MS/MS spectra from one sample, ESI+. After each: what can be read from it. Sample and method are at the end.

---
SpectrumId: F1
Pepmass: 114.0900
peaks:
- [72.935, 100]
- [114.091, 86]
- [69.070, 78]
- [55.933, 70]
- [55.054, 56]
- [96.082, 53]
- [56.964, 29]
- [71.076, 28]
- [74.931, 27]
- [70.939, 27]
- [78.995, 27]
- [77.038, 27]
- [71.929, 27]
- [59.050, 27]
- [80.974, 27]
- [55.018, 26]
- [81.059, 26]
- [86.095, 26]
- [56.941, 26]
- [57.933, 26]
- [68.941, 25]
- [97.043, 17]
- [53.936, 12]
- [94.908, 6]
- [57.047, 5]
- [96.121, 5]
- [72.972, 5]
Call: Ion formula probably C6H12NO+. Much of the strong signal is not assigned to this ion. Observed at 1.2 min.

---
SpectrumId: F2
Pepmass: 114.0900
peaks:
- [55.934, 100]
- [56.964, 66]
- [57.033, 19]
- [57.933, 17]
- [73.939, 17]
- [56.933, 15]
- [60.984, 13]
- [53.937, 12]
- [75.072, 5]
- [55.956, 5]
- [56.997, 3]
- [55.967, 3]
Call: Reads as inorganic or metal-containing ion. Observed at 1.2 min.

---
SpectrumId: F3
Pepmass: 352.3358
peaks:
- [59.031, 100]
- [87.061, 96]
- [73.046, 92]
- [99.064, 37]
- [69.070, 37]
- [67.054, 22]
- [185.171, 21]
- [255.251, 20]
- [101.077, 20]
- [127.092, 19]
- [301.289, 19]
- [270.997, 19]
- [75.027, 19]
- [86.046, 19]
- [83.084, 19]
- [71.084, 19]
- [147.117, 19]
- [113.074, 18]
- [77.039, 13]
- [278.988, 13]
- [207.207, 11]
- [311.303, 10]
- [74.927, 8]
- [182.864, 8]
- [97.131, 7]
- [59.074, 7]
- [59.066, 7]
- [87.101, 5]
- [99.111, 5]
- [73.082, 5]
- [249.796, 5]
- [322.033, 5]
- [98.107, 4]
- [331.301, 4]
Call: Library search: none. No confident formula. Fragments with one fitting formula: 83.084 C6H11+, 77.039 C6H5+, 67.054 C5H7+. Observed at 1.3 min.

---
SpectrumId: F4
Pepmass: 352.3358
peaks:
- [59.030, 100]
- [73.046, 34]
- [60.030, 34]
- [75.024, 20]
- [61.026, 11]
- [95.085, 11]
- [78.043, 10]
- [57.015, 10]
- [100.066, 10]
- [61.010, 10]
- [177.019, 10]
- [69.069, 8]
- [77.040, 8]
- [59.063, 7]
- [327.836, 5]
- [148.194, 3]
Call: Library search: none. No confident formula. Fragments with one fitting formula: 95.085 C7H11+, 69.069 C5H9+. Observed at 1.3 min.

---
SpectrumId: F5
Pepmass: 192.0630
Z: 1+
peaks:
- [121.027, 100, "C7H5O2+ loss of C3H5NO"]
- [120.043, 55, "C7H6NO+ loss of C3H4O2"]
- [107.049, 41, "C7H7O+ loss of C3H3NO2"]
- [162.053, 38, "C9H8NO2+ loss of CH2O"]
- [192.064, 31, "C10H10NO3+ (precursor)"]
- [53.040, 11]
- [134.061, 11]
- [118.063, 11]
- [84.959, 11]
- [80.055, 11]
- [105.069, 11, "C8H9+ loss of C2HNO3"]
- [132.950, 11]
- [147.043, 10, "C9H7O2+ loss of CH3NO"]
- [150.912, 10]
- [135.044, 10]
- [163.055, 10]
- [93.031, 10]
- [65.039, 10, "C5H5+"]
- [138.961, 8]
- [170.911, 7]
- [119.045, 7]
- [178.907, 5]
- [80.023, 5]
- [107.076, 4]
- [121.074, 4]
- [121.133, 4]
- [107.093, 3]
Call: Ion formula probably C10H10NO3+. Observed at 1.3 min.

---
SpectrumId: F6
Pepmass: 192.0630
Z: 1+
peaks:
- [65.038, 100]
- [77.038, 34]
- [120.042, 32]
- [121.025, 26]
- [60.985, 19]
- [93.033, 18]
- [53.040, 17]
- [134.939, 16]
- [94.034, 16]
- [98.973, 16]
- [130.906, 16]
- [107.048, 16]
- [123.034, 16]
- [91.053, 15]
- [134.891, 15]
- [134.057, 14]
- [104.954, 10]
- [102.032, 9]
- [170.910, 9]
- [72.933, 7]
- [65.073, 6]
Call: Ion formula probably C10H10NO3+. A better scan would help confirm this. Observed at 1.3 min.

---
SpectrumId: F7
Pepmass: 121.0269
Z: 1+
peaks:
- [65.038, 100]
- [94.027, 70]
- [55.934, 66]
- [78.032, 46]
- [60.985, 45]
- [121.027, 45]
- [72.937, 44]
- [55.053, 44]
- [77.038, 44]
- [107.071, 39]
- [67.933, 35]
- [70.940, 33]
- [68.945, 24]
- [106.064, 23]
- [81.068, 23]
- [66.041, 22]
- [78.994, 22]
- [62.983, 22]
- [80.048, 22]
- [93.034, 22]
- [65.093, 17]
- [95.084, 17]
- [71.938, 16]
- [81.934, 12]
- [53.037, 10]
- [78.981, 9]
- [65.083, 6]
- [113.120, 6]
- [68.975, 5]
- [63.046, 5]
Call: Ion formula probably C7H5O2+. A better scan would help confirm this. Much of the strong signal is not assigned to this ion. Observed at 1.3 min.

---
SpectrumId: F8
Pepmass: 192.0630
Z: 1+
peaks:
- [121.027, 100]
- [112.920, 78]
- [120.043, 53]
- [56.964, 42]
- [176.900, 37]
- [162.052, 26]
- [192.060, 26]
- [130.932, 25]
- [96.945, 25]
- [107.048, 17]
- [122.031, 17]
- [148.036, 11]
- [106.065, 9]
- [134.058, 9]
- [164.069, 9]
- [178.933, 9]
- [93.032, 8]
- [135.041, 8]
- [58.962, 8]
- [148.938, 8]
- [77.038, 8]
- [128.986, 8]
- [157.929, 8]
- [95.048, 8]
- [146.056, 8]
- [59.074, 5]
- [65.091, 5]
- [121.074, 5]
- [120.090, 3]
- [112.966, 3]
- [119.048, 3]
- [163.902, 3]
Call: Ion formula probably C10H10NO3+. A better scan would help confirm this. Much of the strong signal is not assigned to this ion. Observed at 1.4 min.

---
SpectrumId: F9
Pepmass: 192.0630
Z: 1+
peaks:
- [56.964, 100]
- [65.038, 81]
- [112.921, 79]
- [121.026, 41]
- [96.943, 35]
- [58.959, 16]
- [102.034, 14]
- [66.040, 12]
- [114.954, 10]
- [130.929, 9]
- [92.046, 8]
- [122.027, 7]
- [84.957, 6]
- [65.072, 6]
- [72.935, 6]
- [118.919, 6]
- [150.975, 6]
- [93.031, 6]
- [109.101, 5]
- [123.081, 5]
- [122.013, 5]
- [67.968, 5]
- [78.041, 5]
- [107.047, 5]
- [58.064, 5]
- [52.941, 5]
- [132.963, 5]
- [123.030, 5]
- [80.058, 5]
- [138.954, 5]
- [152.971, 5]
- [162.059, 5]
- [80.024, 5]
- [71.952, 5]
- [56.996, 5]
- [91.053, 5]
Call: Ion formula probably C10H10NO3+. A better scan would help confirm this. Much of the strong signal is not assigned to this ion. Observed at 1.4 min.

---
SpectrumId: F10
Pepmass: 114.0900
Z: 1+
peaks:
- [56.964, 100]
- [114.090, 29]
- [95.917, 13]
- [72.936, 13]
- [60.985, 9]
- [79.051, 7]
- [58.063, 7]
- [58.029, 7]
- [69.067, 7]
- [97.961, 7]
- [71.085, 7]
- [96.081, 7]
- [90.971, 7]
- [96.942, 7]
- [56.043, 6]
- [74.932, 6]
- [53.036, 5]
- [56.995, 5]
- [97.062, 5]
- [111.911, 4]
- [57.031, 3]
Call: Ion formula probably C6H12NO+. Much of the strong signal is not assigned to this ion. Observed at 1.4 min.

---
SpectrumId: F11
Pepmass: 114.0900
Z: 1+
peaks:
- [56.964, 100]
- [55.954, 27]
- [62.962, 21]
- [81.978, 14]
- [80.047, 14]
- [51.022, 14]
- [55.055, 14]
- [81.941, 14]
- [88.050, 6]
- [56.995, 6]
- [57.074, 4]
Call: Ion formula probably C6H12NO+. A better scan would help confirm this. Much of the strong signal is not assigned to this ion. Observed at 1.4 min.

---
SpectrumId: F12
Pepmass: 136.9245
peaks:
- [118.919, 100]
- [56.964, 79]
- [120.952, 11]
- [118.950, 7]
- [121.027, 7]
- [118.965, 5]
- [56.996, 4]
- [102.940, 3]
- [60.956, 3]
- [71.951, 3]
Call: Reads as inorganic or metal-containing ion. Observed at 1.5 min.

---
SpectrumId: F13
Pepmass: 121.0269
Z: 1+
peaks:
- [65.037, 100, "C5H5+ loss of C2O2"]
- [121.028, 11, "C7H5O2+ (precursor)"]
- [66.040, 8]
- [84.958, 7]
- [58.997, 7]
- [102.924, 7]
- [89.971, 7]
- [56.964, 7]
- [102.941, 7]
- [51.021, 5]
- [107.908, 5]
- [65.072, 4]
- [93.117, 4]
Call: Likely formula C7H4O2 ([M+H]+, ion C7H5O2+). A better scan would help confirm this. Observed at 1.5 min.
Chance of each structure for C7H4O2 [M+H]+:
8-oxabicyclo[3.2.1]octa-1(7),3,5-trien-2-one, O=c1ccc2ccc1o2 0.15
not listed 0.85

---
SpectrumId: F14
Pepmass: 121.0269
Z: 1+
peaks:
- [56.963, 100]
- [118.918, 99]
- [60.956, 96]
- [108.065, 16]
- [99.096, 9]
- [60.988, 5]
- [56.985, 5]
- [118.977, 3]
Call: Ion formula probably C7H5O2+. A better scan would help confirm this. Much of the strong signal is not assigned to this ion. Observed at 1.5 min.

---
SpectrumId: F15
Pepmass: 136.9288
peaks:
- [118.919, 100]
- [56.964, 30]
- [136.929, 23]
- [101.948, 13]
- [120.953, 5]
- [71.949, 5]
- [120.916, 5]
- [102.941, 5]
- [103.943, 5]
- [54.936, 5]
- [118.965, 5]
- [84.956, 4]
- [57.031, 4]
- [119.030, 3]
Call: Reads as inorganic or metal-containing ion. Observed at 1.5 min.

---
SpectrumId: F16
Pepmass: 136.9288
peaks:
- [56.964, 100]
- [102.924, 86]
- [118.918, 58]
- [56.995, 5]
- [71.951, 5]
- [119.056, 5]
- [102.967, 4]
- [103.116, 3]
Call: Reads as inorganic or metal-containing ion. Observed at 1.5 min.

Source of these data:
Instrument: 6520 Quadrupole Time-of-Flight LC/MS
Run type: blank
Title: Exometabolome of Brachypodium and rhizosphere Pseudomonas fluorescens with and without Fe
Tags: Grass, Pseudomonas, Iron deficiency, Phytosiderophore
